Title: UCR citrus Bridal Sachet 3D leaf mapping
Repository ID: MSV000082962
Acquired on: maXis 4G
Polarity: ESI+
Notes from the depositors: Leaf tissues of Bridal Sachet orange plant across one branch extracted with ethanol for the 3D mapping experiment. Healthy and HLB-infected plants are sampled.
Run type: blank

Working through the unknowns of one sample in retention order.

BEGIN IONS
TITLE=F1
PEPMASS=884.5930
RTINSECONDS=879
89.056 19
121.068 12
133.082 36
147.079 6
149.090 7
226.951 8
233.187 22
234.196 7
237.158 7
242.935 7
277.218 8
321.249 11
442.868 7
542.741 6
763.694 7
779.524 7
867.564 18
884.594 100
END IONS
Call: Losses from the precursor: NH3 to 867.564. Fragments with one fitting formula: 149.090 C5H13N2O3+. No formula scored well. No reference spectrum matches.

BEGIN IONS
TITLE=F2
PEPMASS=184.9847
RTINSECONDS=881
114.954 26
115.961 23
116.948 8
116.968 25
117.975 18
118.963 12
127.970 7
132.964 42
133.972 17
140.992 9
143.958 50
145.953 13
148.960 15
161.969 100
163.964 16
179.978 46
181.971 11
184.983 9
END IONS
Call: Reads as inorganic or metal-containing ion. Estimated probability 0.80.

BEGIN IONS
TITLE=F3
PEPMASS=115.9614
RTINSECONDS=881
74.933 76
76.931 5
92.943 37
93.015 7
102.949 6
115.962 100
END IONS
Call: Reads as inorganic or metal-containing ion. Estimated probability 0.80.

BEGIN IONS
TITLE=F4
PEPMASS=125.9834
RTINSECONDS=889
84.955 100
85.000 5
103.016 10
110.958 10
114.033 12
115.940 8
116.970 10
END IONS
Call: Reads as inorganic or metal-containing ion. A better scan would help confirm this. Estimated probability 0.70.

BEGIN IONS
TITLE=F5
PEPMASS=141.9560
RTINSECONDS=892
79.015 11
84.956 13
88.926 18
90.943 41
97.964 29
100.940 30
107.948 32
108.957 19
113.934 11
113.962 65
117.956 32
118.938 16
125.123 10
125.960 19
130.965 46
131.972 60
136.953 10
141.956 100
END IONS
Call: Reads as inorganic or metal-containing ion. Estimated probability 0.80.

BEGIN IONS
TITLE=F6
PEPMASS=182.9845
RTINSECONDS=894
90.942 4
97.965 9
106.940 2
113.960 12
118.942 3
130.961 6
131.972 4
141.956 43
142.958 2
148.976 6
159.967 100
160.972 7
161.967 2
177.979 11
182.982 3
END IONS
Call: Reads as inorganic or metal-containing ion. Estimated probability 0.80.

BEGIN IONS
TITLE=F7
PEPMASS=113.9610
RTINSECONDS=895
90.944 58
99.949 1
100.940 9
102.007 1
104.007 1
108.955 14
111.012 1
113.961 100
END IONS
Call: Reads as inorganic or metal-containing ion. A better scan would help confirm this. Estimated probability 0.76.
